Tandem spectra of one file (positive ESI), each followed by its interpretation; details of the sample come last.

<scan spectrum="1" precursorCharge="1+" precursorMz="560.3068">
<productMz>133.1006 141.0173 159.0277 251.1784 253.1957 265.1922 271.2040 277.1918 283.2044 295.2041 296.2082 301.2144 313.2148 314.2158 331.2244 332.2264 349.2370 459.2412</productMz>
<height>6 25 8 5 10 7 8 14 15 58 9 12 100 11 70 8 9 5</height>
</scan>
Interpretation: Likely formula C27H42O11 ([M+NH4]+, ion C27H46NO11+).
Candidates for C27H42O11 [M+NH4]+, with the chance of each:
- CC12CCC(OC3OC(C(=O)O)C(O)C(O)C3O)CC1CCC1C2C(O)CC2(C)C1CCC2(O)C(=O)CO, p=0.12
- Cortolone-3-glucuronide, CC12CC(OC3OC(C(=O)O)C(O)C(O)C3O)CCC1CCC1C2C(=O)CC2(C)C1CCC2(O)C(O)CO, p=0.09
- something else, p=0.79
Peaks:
- 133.1006 = C10H13+
- 141.0173 = C6H5O4+
- 159.0277 = C6H7O5+
- 251.1784 = C19H23+
- 253.1957 = C19H25+
- 271.2040 = C19H27O+
- 283.2044 = C20H27O+
- 295.2041 = C21H27O+
- 301.2144 = C20H29O2+
- 331.2244 = C21H31O3+
- 349.2370 = C21H33O4+

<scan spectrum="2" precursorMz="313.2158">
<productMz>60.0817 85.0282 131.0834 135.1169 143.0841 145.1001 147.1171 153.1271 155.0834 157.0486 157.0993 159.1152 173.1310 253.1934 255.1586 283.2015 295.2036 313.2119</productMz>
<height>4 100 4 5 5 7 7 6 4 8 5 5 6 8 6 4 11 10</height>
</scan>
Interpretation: Ion formula probably C21H29O2+.
Candidates, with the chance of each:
- dydrogesterone, CC(=O)C1CCC2C3C=CC4=CC(=O)CCC4(C)C3CCC12C as [M+H]+, p=0.12
- Guggulsterone e, CC=C1C(=O)CC2C3CCC4=CC(=O)CCC4(C)C3CCC12C as [M+H]+, p=0.04
- hydroxyprogesterone, CC(=O)C1(O)CCC2C3CCC4=CC(=O)CCC4(C)C3CCC21C as [M+H-H2O]+, p=0.03
- something else, p=0.81
Peaks:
- 85.0282 = C4H5O2+
- 135.1169 = C10H15+ (C11H14O2 lost)
- 145.1001 = C11H13+ (C10H16O2 lost)
- 147.1171 = C11H15+ (C10H14O2 lost)
- 153.1271 = C10H17O+ (C11H12O lost)
- 253.1934 = C19H25+ (C2H4O2 lost)
- 295.2036 = C21H27O+ (H2O lost)
- 313.2119 = C21H29O2+ precursor

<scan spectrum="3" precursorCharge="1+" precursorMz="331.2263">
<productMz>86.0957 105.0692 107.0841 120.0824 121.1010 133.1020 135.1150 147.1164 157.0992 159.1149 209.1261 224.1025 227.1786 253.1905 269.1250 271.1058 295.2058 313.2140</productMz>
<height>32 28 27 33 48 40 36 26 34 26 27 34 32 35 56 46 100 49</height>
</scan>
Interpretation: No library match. No confident formula. Losses from the precursor: H2O to 313.2140. By mass alone: 147.1164 C11H15+, 121.1010 C9H13+, 105.0692 C8H9+, 86.0957 C5H12N+.

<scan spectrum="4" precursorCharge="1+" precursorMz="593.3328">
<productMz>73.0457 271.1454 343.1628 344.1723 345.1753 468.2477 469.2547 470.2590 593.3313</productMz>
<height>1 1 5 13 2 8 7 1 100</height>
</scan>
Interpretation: Likely formula C33H44N4O6 ([M+H]+, ion C33H45N4O6+).
Candidates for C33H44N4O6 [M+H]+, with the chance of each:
- CCC1=C(C)C(Cc2[nH]c(C=C3N=C(CC4NC(=O)C(C)C4CC)C(C)=C3CCC(=O)O)c(CCC(=O)O)c2C)NC1=O (in silico), p=0.19
- something else, p=0.81
Peaks:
- 343.1628 = C19H23N2O4+
- 344.1723 = C19H24N2O4+•
- 468.2477 = C26H34N3O5+ (C7H11NO lost)
- 469.2547 = C26H35N3O5+•
- 593.3313 = C33H45N4O6+ precursor

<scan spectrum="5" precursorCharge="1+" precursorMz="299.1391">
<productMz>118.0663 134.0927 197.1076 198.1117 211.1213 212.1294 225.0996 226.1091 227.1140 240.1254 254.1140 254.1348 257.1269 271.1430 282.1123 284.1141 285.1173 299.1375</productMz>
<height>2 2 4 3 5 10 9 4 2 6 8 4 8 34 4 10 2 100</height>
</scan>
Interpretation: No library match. Ranked ion formulas (unconfirmed): C17H19N2O3+ 0.95. Top candidate: [M+H]+ of C17H18N2O3. Assuming C17H19N2O3+: assigned ions: 282.1123 C17H16NO3+, 271.1430 C16H19N2O2+, 257.1269 C15H17N2O2+, 197.1076 C13H13N2+. Losses from the precursor: NH3 to 282.1123, CO to 271.1430, C2H2O to 257.1269.

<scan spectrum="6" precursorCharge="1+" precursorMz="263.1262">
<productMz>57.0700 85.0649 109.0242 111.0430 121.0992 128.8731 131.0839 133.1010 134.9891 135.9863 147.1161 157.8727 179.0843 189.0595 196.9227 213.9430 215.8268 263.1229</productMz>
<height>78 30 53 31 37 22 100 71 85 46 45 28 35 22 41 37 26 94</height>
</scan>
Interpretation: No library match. No confident formula. Losses from the precursor: C5H8O4 to 131.0839. By mass alone: 147.1161 C11H15+, 133.1010 C10H13+, 85.0649 C5H9O+, 57.0700 C4H9+.

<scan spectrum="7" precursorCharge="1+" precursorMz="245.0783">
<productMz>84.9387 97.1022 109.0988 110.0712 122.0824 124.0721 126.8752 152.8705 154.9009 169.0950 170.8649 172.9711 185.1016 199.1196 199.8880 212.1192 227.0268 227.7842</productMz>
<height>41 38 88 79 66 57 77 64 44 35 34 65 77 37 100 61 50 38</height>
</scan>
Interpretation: Ion formula probably C12H14NaO4+. Some main peaks are unassigned, so the spectrum may be mixed.

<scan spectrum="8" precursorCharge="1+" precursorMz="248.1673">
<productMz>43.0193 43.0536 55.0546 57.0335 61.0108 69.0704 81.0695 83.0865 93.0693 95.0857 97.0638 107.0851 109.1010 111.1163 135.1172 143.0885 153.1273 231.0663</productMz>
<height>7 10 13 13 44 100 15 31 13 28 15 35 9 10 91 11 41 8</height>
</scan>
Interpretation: Ion formula C12H26NO2S+; adduct and structure open. This scan alone may not settle the call.
Peaks:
- 43.0536 = C3H7+
- 55.0546 = C4H7+ (C8H19NO2S lost)
- 57.0335 = C3H5O+ (C9H21NOS lost)
- 61.0108 = C2H5S+ (C10H21NO2 lost)
- 69.0704 = C5H9+ (C7H17NO2S lost)
- 81.0695 = C6H9+ (C6H17NO2S lost)
- 93.0693 = C7H9+ (C5H17NO2S lost)
- 95.0857 = C7H11+ (C5H15NO2S lost)
- 97.0638 = C6H9O+ (C6H17NOS lost)
- 107.0851 = C8H11+ (C4H15NO2S lost)
- 109.1010 = C8H13+ (C4H13NO2S lost)
- 111.1163 = C8H15+ (C4H11NO2S lost)
- 135.1172 = C10H15+ (C2H11NO2S lost)
- 143.0885 = C8H15S+ (C4H11NO2 lost)
- 153.1273 = C10H17O+ (C2H9NOS lost)

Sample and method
Organism: Homo sapiens
MS platform: 6545 Q-TOF LC/MS
Data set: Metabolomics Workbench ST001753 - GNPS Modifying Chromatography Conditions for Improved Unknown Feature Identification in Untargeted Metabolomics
